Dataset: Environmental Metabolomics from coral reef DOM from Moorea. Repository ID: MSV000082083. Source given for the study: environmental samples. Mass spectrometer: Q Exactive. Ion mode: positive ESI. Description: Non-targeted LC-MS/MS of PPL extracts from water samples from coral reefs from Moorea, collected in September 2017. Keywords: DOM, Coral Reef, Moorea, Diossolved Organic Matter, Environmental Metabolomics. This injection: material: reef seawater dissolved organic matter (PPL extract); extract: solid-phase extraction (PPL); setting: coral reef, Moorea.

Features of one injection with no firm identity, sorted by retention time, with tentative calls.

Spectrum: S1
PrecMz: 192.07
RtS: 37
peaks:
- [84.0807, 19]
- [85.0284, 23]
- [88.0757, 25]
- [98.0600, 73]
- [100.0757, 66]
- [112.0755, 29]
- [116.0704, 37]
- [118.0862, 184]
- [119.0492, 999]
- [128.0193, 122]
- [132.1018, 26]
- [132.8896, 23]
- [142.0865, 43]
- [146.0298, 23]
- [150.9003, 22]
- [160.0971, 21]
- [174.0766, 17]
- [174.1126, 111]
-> By mass alone: 118.0862 C5H12NO2+, 100.0757 C5H10NO+, 98.0600 C5H8NO+. Formula: undetermined. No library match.

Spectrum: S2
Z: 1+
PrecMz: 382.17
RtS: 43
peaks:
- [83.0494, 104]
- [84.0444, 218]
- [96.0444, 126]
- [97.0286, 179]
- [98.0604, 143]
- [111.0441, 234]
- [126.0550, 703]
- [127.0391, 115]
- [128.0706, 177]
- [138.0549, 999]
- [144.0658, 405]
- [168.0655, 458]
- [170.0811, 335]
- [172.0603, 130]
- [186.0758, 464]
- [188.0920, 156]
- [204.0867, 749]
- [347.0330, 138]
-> By mass alone: 172.0603 C7H10NO4+, 170.0811 C8H12NO3+, 168.0655 C8H10NO3+, 144.0658 C6H10NO3+, 138.0549 C7H8NO2+, 128.0706 C6H10NO2+, 127.0391 C6H7O3+, 126.0550 C6H8NO2+, 111.0441 C6H7O2+, 98.0604 C5H8NO+, 97.0286 C5H5O2+, 96.0444 C5H6NO+, 84.0444 C4H6NO+, 83.0494 C5H7O+. Formula: undetermined. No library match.

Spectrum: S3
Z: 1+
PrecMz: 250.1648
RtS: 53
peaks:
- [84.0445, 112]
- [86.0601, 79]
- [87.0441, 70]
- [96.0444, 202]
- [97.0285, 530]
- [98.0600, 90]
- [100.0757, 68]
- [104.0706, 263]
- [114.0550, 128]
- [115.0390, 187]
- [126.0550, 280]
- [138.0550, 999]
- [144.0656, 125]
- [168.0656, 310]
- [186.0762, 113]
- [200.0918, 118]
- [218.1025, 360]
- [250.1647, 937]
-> By mass alone: 104.0706 C4H10NO2+, 100.0757 C5H10NO+, 87.0441 C4H7O2+, 86.0601 C4H8NO+. Formula: undetermined. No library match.

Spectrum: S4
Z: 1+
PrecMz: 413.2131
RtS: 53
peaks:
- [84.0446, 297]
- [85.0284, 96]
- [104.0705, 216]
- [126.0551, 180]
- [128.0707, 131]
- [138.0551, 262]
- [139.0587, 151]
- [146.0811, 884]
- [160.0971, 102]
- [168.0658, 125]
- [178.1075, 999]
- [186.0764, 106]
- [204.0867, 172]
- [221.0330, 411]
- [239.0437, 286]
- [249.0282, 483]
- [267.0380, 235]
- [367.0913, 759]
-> By mass alone: 168.0658 C8H10NO3+, 160.0971 C7H14NO3+, 146.0811 C6H12NO3+, 138.0551 C7H8NO2+, 128.0707 C6H10NO2+, 126.0551 C6H8NO2+, 104.0705 C4H10NO2+, 85.0284 C4H5O2+, 84.0446 C4H6NO+. Formula: undetermined. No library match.

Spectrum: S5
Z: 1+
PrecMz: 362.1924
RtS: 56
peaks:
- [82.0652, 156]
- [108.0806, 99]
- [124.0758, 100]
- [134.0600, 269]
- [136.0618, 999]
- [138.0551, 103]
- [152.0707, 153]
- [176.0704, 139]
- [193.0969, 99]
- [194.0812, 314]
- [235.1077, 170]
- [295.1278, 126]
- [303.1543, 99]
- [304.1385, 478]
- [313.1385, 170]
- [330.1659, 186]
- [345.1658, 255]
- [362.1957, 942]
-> By mass alone: 152.0707 C8H10NO2+, 138.0551 C7H8NO2+, 136.0618 C5H6N5+, 124.0758 C7H10NO+, 108.0806 C7H10N+, 82.0652 C5H8N+. Formula: undetermined. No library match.

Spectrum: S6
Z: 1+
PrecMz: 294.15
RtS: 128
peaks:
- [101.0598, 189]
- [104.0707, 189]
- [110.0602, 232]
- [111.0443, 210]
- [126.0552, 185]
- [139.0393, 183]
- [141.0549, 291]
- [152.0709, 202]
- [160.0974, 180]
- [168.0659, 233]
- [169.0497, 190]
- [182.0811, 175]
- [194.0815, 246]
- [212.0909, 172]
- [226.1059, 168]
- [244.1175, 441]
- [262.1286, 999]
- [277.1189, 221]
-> By mass alone: 111.0443 C6H7O2+, 110.0602 C6H8NO+, 104.0707 C4H10NO2+, 101.0598 C5H9O2+. Formula: undetermined. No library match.

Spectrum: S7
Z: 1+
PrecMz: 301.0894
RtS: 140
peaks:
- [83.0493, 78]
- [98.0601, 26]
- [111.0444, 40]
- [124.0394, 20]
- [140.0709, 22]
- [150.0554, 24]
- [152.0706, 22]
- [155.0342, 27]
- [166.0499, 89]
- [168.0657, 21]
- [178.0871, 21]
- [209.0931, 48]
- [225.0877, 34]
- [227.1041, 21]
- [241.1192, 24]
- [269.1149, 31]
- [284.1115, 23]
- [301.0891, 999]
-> By mass alone: 168.0657 C8H10NO3+, 152.0706 C8H10NO2+, 140.0709 C7H10NO2+, 124.0394 C6H6NO2+, 111.0444 C6H7O2+, 98.0601 C5H8NO+, 83.0493 C5H7O+. Formula: undetermined. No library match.

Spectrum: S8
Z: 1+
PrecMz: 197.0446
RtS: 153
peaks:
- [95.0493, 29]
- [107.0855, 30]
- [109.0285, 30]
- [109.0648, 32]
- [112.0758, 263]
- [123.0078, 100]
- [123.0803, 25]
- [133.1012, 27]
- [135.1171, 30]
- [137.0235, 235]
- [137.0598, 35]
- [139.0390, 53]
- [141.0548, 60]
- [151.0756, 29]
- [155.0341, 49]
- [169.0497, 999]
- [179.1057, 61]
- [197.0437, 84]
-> By mass alone: 169.0497 C8H9O4+, 141.0548 C7H9O3+, 139.0390 C7H7O3+. Formula: undetermined. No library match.

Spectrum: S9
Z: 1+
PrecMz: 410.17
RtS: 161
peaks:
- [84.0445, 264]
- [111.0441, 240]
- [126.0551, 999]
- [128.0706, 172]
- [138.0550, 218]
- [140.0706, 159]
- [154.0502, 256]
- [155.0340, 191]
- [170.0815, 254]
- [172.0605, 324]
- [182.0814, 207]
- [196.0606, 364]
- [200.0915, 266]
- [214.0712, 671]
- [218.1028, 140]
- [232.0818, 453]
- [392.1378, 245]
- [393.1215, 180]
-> By mass alone: 172.0605 C7H10NO4+, 170.0815 C8H12NO3+, 155.0340 C7H7O4+, 154.0502 C7H8NO3+, 140.0706 C7H10NO2+, 138.0550 C7H8NO2+, 128.0706 C6H10NO2+, 126.0551 C6H8NO2+, 111.0441 C6H7O2+, 84.0445 C4H6NO+. Formula: undetermined. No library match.

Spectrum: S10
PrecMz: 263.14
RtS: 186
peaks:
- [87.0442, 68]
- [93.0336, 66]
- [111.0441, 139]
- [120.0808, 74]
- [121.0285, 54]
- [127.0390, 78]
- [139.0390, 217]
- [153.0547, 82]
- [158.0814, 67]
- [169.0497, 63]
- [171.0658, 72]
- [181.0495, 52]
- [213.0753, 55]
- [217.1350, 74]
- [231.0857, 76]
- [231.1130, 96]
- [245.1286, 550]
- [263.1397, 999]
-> By mass alone: 158.0814 C7H12NO3+, 153.0547 C8H9O3+, 139.0390 C7H7O3+, 127.0390 C6H7O3+, 120.0808 C8H10N+, 111.0441 C6H7O2+, 93.0336 C6H5O+, 87.0442 C4H7O2+. Formula: undetermined. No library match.

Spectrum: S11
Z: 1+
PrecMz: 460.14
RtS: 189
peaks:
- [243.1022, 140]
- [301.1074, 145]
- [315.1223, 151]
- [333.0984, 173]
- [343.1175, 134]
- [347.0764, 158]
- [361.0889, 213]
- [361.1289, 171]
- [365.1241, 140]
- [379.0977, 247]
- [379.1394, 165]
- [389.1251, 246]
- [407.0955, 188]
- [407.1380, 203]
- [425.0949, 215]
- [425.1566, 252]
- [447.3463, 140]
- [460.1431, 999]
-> Formula: undetermined. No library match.

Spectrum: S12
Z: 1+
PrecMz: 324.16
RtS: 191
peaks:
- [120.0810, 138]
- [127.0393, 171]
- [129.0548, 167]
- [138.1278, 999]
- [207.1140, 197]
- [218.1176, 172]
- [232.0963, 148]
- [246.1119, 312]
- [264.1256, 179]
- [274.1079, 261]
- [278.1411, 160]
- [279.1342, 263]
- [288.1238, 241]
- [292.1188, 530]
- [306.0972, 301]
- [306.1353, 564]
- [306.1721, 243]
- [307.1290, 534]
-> By mass alone: 138.1278 C9H16N+, 129.0548 C6H9O3+, 127.0393 C6H7O3+, 120.0810 C8H10N+. Formula: undetermined. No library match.

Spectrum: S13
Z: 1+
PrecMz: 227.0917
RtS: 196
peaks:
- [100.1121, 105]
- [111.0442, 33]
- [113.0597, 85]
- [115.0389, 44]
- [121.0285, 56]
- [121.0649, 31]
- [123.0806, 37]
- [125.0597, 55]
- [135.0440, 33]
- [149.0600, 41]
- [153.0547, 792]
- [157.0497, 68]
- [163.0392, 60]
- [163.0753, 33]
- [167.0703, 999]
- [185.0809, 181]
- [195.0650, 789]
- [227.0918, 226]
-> By mass alone: 167.0703 C9H11O3+, 157.0497 C7H9O4+, 153.0547 C8H9O3+, 125.0597 C7H9O2+, 113.0597 C6H9O2+. Formula: undetermined. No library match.

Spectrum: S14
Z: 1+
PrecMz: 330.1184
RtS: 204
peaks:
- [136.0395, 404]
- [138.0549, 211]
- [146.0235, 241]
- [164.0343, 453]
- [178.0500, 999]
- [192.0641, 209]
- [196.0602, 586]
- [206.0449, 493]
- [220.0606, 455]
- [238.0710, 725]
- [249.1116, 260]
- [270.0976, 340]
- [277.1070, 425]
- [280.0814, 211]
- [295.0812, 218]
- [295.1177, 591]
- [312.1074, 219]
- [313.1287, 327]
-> By mass alone: 138.0549 C7H8NO2+. Formula: undetermined. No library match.

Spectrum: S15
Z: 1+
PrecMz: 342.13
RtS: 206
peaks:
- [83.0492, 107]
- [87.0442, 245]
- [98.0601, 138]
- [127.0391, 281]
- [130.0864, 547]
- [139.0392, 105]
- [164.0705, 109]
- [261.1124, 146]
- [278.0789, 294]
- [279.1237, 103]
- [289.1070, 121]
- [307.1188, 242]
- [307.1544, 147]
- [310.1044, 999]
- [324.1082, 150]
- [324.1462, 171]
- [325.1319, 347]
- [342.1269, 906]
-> Reads as metal adduct ion. Estimated probability 0.65.

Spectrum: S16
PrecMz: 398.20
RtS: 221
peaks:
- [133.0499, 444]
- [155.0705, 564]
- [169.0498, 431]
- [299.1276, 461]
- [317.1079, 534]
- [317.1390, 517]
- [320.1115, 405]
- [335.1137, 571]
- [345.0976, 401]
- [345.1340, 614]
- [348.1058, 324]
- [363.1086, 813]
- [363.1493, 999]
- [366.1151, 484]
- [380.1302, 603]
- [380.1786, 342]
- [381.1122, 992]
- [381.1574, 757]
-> By mass alone: 169.0498 C8H9O4+, 155.0705 C8H11O3+, 133.0499 C5H9O4+. Formula: undetermined. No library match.

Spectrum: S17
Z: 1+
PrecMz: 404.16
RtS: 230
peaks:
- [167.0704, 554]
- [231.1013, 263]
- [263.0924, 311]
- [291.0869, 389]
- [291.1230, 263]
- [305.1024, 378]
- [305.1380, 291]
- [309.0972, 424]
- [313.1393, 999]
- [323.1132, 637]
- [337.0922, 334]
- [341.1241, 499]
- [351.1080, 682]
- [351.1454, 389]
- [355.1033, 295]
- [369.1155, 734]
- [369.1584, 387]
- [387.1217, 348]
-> Reads as metal adduct ion. Estimated probability 0.72.

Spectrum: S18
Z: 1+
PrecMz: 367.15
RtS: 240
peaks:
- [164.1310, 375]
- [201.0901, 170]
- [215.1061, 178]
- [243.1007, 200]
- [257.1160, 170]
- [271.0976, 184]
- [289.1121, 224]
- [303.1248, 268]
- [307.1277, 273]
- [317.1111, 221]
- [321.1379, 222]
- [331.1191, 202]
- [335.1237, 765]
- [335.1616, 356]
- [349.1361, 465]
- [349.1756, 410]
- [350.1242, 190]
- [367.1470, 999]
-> Formula: undetermined. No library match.

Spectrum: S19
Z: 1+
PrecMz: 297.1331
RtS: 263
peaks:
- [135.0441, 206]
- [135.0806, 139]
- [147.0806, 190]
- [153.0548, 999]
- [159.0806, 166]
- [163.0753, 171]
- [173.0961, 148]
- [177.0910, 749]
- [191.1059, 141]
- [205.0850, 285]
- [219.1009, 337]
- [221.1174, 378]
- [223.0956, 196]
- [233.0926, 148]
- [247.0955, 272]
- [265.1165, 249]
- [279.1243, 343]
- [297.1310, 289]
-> By mass alone: 153.0548 C8H9O3+, 135.0806 C9H11O+. Formula: undetermined. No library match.

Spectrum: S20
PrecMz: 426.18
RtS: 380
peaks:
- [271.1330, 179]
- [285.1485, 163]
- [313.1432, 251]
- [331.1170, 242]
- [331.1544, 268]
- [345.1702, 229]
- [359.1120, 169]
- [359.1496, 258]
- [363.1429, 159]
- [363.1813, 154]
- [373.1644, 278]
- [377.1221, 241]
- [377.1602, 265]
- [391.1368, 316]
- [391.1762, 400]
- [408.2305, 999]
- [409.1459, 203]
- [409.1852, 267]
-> Formula: undetermined. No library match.

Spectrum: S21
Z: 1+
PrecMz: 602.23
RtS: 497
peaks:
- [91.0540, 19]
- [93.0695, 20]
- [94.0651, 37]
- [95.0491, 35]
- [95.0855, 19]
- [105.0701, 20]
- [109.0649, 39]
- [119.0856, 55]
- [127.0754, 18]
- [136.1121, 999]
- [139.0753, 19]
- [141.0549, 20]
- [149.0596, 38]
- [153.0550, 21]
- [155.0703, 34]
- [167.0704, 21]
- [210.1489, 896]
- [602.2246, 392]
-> By mass alone: 136.1121 C9H14N+, 119.0856 C9H11+. Formula: undetermined. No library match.

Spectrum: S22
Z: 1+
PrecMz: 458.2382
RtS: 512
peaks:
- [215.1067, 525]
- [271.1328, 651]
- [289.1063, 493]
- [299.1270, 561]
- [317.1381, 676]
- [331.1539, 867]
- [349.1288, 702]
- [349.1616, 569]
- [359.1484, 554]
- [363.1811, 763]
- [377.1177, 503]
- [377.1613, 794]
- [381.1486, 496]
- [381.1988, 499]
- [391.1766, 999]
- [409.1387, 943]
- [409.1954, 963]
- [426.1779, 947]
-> Probably not a sample metabolite as such: calcium adduct ion, CaC17H39N4O6Na+. Estimated probability 0.77.

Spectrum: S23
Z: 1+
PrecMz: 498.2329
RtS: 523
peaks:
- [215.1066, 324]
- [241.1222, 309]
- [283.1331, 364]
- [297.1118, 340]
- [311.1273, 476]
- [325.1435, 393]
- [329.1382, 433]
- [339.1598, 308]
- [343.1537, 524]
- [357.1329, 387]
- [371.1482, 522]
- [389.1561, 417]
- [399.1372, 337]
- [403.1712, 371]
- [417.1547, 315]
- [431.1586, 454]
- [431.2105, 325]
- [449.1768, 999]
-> Formula: undetermined. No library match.

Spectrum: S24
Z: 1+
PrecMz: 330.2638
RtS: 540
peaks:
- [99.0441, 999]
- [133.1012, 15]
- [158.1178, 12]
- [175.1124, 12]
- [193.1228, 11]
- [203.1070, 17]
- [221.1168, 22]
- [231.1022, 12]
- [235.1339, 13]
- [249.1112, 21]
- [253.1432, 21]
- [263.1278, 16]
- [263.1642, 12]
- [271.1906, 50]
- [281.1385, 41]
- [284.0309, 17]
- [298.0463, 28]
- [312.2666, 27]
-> By mass alone: 99.0441 C5H7O2+. Formula: undetermined. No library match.

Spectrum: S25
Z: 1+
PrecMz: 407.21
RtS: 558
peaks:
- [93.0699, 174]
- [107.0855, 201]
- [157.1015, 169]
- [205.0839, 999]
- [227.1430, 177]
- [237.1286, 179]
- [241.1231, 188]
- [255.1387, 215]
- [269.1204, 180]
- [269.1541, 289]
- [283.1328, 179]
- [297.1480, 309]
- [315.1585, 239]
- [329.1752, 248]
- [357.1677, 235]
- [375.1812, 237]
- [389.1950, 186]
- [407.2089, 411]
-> By mass alone: 157.1015 C12H13+, 107.0855 C8H11+, 93.0699 C7H9+. Formula: undetermined. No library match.
